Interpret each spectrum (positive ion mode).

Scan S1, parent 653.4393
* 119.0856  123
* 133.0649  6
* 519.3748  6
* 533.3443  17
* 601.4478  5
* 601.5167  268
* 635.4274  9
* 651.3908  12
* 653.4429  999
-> Ion formula probably C40H61O7+. Another ion of the same compound would help confirm this. It comes off at 5.4 min.

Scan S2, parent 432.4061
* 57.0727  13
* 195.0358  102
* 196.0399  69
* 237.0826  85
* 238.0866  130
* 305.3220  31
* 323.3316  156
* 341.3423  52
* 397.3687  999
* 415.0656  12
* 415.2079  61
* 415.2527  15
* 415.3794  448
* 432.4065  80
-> Tentatively the lipid MG 22:0 (C25H50O4, [M+NH4]+). It comes off at 5.5 min.
Peak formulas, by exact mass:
- 432.4065 C25H54NO4+ (precursor)
- 415.3794 C25H51O4+
- 397.3687 C25H49O3+
- 341.3423 C22H45O2+
- 323.3316 C22H43O+

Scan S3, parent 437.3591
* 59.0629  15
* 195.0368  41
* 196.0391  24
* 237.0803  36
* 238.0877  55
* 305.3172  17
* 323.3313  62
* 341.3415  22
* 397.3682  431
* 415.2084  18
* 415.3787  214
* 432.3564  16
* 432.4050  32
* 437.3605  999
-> Tentatively the lipid MG 22:0 (C25H50O4, [M+Na]+). Another ion of the same compound would help confirm this. It comes off at 5.5 min.
Peak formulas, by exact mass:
- 437.3605 C25H50NaO4+ (precursor)
- 397.3682 C25H49O3+
- 341.3415 C22H45O2+
- 323.3313 C22H43O+

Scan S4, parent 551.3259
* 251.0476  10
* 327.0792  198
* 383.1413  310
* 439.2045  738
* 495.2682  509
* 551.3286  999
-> Likely formula C34H47O4P ([M+H]+, ion C34H48O4P+). A better scan would help confirm this. It comes off at 5.6 min.
Chance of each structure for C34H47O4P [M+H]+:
- bis(2,4-ditert-butylphenyl) phenyl phosphate, CC(C)(C)c1ccc(OP(=O)(Oc2ccccc2)Oc2ccc(C(C)(C)C)cc2C(C)(C)C)c(C(C)(C)C)c1 0.39
- not listed 0.61
Peak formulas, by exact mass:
- 551.3286 C34H48O4P+ (precursor)
- 495.2682 C30H40O4P+
- 439.2045 C26H32O4P+
- 383.1413 C22H24O4P+
- 327.0792 C18H16O4P+

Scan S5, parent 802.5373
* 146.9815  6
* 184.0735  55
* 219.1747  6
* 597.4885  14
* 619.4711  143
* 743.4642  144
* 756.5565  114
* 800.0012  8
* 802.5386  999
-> Likely the lipid PC 36:5 (C44H78NO8P, [M+Na]+). It comes off at 5.7 min.
Peak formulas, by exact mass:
- 802.5386 C44H78NNaO8P+ (precursor)
- 743.4642 C41H69NaO8P+
- 146.9815 C2H5NaO4P+

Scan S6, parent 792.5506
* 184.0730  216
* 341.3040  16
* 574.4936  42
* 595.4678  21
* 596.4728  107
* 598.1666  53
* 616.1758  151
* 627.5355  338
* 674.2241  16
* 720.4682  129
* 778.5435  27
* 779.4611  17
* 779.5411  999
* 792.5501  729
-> Ion formula probably C45H79NO8P+. A better scan would help confirm this. It comes off at 5.8 min.

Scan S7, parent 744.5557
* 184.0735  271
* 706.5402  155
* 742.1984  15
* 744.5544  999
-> Likely formula C41H78NO8P ([M+H]+, ion C41H79NO8P+). Likely class: Glycerophospholipids. It comes off at 5.9 min.
Peak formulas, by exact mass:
- 744.5544 C41H79NO8P+ (precursor)
- 706.5402 C38H77NO8P+
- 184.0735 C5H15NO4P+

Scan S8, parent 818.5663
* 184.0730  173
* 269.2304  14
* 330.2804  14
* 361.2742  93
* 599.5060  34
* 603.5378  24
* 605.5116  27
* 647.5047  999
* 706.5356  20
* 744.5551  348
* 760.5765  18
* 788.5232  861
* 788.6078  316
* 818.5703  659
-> Likely formula C47H80NO8P ([M+H]+, ion C47H81NO8P+). A better scan would help confirm this. It comes off at 5.9 min.
Peak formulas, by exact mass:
- 818.5703 C47H81NO8P+ (precursor)
- 788.5232 C45H75NO8P+
- 361.2742 C23H37O3+
- 184.0730 C5H15NO4P+

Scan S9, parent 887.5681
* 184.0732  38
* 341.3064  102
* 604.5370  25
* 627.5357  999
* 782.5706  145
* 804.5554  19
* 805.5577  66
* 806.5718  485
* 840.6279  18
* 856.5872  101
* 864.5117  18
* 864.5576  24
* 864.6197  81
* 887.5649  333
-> Tentatively the lipid PI 38:4 (C47H83O13P, [M+H]+). A better scan would help confirm this. It comes off at 5.9 min.
Peak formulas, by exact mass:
- 887.5649 C47H84O13P+ (precursor)
- 805.5577 C43H82O11P+
- 627.5357 C41H71O4+
- 341.3064 C21H41O3+

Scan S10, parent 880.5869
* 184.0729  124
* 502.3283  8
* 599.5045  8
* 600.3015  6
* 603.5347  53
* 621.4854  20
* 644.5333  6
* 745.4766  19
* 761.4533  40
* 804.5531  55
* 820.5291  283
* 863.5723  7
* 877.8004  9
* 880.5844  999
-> Tentatively the lipid PC 44:11 (C52H82NO8P, [M+H]+). A better scan would help confirm this. It comes off at 6.0 min.
Peak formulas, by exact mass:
- 880.5844 C52H83NO8P+ (precursor)
- 820.5291 C49H75NO7P+
- 804.5531 C46H79NO8P+
- 603.5347 C39H71O4+
- 184.0729 C5H15NO4P+

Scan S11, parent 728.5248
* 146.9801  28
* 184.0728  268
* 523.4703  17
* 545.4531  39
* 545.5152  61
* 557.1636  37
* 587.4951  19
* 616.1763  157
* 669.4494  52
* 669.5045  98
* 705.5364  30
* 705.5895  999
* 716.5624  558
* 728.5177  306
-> Ion formula probably C40H75NO8P+. Much of the strong signal is not assigned to this ion. It comes off at 6.0 min.

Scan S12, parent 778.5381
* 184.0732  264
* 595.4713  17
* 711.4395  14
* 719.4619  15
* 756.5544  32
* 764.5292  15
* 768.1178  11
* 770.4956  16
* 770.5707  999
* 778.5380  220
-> Ion formula probably C42H78NNaO8P+. Much of the strong signal is not assigned to this ion. It comes off at 6.0 min.

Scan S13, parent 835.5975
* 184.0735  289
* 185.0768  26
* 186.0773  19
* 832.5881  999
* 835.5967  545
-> Ion formula probably C47H84N2O8P+. Much of the strong signal is not assigned to this ion. It comes off at 6.2 min.

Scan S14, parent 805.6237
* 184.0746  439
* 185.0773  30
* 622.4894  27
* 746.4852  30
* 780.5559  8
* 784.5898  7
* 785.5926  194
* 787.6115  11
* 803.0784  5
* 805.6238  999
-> Likely formula C47H85N2O6P ([M+H]+, ion C47H86N2O6P+). A better scan would help confirm this. It comes off at 6.3 min.
Peak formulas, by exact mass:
- 805.6238 C47H86N2O6P+ (precursor)
- 184.0746 C5H15NO4P+

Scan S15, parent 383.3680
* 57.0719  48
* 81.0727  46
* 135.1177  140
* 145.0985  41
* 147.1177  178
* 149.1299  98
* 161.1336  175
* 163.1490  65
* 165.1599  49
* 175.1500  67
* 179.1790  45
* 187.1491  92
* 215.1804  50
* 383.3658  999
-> Ion formula probably C28H47+. Likely class: Steroids and steroid derivatives. It comes off at 6.3 min.
Chance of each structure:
- Campesterol, CC(C)C(C)CCC(C)C1CCC2C3CC=C4CC(O)CCC4(C)C3CCC12C as [M+H-H2O]+ 0.10
- 6alpha-hydroxycampestanol, CC(C)C(C)CCC(C)C1CCC2C3CC(O)C4CC(O)CCC4(C)C3CCC12C as [M+H-2H2O]+ 0.10
- C=C1CCC2(C)C(=CCC3C2CCC2(C)C(C(C)CCCC(C)C)CCC32)C1 as [M+H]+ 0.05
- CC(C)CCCCC(C)C1CCC2C3CC=C4CC(O)CCC4(C)C3CCC12C as [M+H-H2O]+ (in silico) 0.04
- CC(CCCC(C)(C)C)C1CCC2C3CC=C4CC(O)CCC4(C)C3CCC12C as [M+H-H2O]+ 0.04
- not listed 0.67
Peak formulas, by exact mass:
- 383.3658 C28H47+ (precursor)
- 215.1804 C16H23+
- 187.1491 C14H19+
- 179.1790 C13H23+
- 163.1490 C12H19+
- 161.1336 C12H17+
- 147.1177 C11H15+
- 135.1177 C10H15+

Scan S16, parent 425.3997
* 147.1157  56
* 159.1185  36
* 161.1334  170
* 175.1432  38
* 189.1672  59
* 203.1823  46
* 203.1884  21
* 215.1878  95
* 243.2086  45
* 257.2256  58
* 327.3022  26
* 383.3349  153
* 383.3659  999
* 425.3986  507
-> Ion formula C27H53O3+; adduct and structure open. Another ion of the same compound would help confirm this. Much of the strong signal is not assigned to this ion. It comes off at 6.3 min.

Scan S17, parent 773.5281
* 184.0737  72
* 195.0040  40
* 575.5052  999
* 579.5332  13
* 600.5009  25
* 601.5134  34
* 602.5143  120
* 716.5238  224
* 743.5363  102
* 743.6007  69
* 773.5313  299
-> Likely formula C40H79O10P ([M+Na]+, ion C40H79NaO10P+). Likely class: Glycerophospholipids. A better scan would help confirm this. It comes off at 6.4 min.
Peak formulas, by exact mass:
- 773.5313 C40H79NaO10P+ (precursor)
- 195.0040 C3H9NaO6P+

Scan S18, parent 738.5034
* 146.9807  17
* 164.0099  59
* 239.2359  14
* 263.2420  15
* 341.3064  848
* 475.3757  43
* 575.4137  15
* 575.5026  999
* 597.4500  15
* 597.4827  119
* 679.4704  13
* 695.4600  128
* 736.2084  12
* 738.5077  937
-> Tentatively the lipid PE 34:2 (C39H74NO8P, [M+Na]+). Another ion of the same compound would help confirm this. It comes off at 6.4 min.
Peak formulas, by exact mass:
- 738.5077 C39H74NNaO8P+ (precursor)
- 695.4600 C37H69NaO8P+
- 475.3757 C28H52NaO4+
- 341.3064 C21H41O3+

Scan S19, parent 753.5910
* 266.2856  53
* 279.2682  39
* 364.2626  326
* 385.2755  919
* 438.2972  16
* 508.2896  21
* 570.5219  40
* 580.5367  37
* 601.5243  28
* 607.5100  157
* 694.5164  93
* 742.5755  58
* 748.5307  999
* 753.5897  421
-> Ion formula probably C41H83N2NaO6P+. It comes off at 6.5 min.
Peak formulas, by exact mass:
- 753.5897 C41H83N2NaO6P+ (precursor)
- 694.5164 C38H74NNaO6P+
- 266.2856 C18H36N+

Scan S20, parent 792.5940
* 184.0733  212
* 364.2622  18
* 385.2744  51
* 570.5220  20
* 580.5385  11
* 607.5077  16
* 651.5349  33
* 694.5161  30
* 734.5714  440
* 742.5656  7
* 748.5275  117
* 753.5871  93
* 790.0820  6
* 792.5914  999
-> Ion formula probably C46H83NO7P+. It comes off at 6.5 min.

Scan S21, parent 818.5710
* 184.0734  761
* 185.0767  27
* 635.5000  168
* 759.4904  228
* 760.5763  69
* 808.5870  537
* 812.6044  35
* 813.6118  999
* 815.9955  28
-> Ion formula probably C47H81NO8P+. It comes off at 6.5 min.

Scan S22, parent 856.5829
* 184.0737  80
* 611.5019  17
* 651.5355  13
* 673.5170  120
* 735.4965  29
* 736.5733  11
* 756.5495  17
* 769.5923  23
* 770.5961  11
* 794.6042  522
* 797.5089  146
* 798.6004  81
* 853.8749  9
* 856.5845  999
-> Ion formula probably C48H84NNaO8P+. A better scan would help confirm this. It comes off at 6.6 min.

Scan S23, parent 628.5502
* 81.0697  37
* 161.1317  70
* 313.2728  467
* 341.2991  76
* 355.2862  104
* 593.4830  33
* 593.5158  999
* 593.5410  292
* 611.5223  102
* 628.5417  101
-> Ion formula probably C37H74NO6+. Likely class: Glycerolipids. It comes off at 6.6 min.
Peak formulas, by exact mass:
- 611.5223 C37H71O6+
- 593.5158 C37H69O5+
- 355.2862 C21H39O4+
- 313.2728 C19H37O3+

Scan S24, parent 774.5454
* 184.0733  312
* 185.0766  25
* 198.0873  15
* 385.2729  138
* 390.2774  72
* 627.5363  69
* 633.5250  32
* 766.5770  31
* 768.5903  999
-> Ion formula C45H77NO7P+; adduct and structure open. It comes off at 6.7 min.

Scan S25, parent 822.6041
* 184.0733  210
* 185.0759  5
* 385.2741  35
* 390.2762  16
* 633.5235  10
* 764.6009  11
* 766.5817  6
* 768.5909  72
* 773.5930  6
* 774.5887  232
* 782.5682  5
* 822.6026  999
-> Ion formula C47H85NO8P+; adduct and structure open. Likely class: Glycerophospholipids. A better scan would help confirm this. It comes off at 6.7 min.
Peak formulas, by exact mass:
- 822.6026 C47H85NO8P+ (precursor)
- 768.5909 C44H83NO7P+
- 633.5235 C36H74O6P+
- 390.2762 C20H41NO4P+
- 184.0733 C5H15NO4P+

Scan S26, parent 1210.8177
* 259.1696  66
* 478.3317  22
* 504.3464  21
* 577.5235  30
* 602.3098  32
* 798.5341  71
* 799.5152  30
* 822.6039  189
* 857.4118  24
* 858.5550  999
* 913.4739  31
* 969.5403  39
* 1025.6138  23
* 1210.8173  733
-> Likely formula C61H109N11O12 ([M+Na]+, ion C61H109N11NaO12+). It comes off at 6.7 min.
Chance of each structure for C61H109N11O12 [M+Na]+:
- Cyclosporin B, CC=CCC(C)C(O)C1C(=O)NC(C)C(=O)N(C)CC(=O)N(C)C(CC(C)C)C(=O)NC(C(C)C)C(=O)N(C)C(CC(C)C)C(=O)NC(C)C(=O)NC(C)C(=O)N(C)C(CC(C)C)C(=O)N(C)C(CC(C)C)C(=O)N(C)C(C(C)C)C(=O)N1C 0.13
- Cyclosporin E, CC=CCC(C)C(O)C1C(=O)NC(CC)C(=O)N(C)CC(=O)N(C)C(CC(C)C)C(=O)NC(C(C)C)C(=O)N(C)C(CC(C)C)C(=O)NC(C)C(=O)NC(C)C(=O)N(C)C(CC(C)C)C(=O)N(C)C(CC(C)C)C(=O)NC(C(C)C)C(=O)N1C 0.08
- cyclosporin A metabolite M21, CC=CCC(C)C(O)C1C(=O)NC(CC)C(=O)N(C)CC(=O)NC(CC(C)C)C(=O)NC(C(C)C)C(=O)N(C)C(CC(C)C)C(=O)NC(C)C(=O)NC(C)C(=O)N(C)C(CC(C)C)C(=O)N(C)C(CC(C)C)C(=O)N(C)C(C(C)C)C(=O)N1C 0.05
- CC=CCC(C)C(O)C1C(=O)NC(CC)C(=O)N(C)CC(=O)N(C)C(CC(C)C)C(=O)NC(CC)C(=O)N(C)C(CC(C)C)C(=O)NC(C)C(=O)NC(C)C(=O)N(C)C(CC(C)C)C(=O)N(C)C(CC(C)C)C(=O)N(C)C(C(C)C)C(=O)N1C 0.04
- not listed 0.70
Peak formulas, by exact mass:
- 1210.8173 C61H109N11NaO12+ (precursor)
- 259.1696 C17H23O2+

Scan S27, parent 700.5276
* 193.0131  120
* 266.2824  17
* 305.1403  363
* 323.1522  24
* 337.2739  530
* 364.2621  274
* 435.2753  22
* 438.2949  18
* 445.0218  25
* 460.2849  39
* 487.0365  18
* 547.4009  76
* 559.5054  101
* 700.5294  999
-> Tentatively the lipid PE O-34:3 (C39H74NO7P, [M+H]+). It comes off at 6.7 min.
Peak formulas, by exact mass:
- 700.5294 C39H75NO7P+ (precursor)
- 460.2849 C23H43NO6P+
- 364.2621 C18H39NO4P+
- 337.2739 C21H37O3+

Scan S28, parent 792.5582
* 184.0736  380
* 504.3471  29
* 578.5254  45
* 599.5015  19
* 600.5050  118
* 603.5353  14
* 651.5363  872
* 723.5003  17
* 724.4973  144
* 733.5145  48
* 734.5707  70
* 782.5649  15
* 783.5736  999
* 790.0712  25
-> Ion formula probably C45H79NO8P+. A better scan would help confirm this. It comes off at 6.7 min.
Peak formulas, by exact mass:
- 733.5145 C43H74O7P+
- 651.5363 C43H71O4+
- 578.5254 C33H73NO4P+
- 184.0736 C5H15NO4P+

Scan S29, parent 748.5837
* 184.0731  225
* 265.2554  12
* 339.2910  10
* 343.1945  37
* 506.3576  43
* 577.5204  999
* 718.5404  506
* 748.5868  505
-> Tentatively the lipid PC 33:0 (C41H83NO8P, [M]+). It comes off at 6.8 min.
Peak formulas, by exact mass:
- 748.5868 C41H83NO8P+ (precursor)
- 718.5404 C39H77NO8P+
- 577.5204 C37H69O4+
- 184.0731 C5H15NO4P+

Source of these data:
Sample origin: Mus musculus
Study design: Agouti mouse dams were fed control, Mediterranean or western diets before and during pregnancy and lactation. Plasma lipidomics of offspring at about 10 months of age tests whether prenatal diet changes lipid composition and metabolic risk.
Treatment: Mediterranean diet (maternal)
Time: 10.4 months of age
Material: plasma
Method: QTOF positive mode
Dataset: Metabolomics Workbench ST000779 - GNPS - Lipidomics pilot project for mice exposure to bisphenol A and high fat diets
